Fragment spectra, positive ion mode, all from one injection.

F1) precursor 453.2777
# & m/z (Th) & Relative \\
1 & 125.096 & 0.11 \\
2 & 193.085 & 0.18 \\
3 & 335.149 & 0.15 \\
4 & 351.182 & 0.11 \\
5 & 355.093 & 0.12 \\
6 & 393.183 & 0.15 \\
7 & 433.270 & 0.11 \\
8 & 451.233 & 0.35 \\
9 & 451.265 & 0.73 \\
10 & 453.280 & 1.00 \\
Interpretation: Losses from the precursor: HF to 433.270. Small ions: 125.096 C8H13O+. Retention 256 s.

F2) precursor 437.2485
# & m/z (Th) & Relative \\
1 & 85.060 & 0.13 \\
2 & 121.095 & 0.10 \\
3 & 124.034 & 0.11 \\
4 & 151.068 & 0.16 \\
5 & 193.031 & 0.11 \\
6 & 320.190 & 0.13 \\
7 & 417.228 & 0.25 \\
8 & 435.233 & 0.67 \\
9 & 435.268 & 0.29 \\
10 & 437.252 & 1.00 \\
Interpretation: Unknown. Retention 259 s.

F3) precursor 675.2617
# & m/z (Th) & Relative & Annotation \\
1 & 149.054 & 0.07 &  \\
2 & 151.034 & 0.04 &  \\
3 & 163.072 & 0.20 & C8H12NaO2+ \\
4 & 181.047 & 0.09 & C7H10NaO4+ \\
5 & 295.076 & 0.03 &  \\
6 & 335.182 & 0.04 & C17H28NaO5+ \\
7 & 337.101 & 0.46 &  \\
8 & 337.190 & 0.04 &  \\
9 & 365.133 & 1.00 &  \\
10 & 365.197 & 0.07 &  \\
Interpretation: Ion formula probably C32H44NaO14+. Retention 259 s.

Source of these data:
Source: Homo sapiens
MS platform: maXis
Study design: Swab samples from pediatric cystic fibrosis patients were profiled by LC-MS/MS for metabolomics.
Clinical group: pediatric cystic fibrosis
Method: maXis LC-MS/MS
Title: Pediatric CF samples
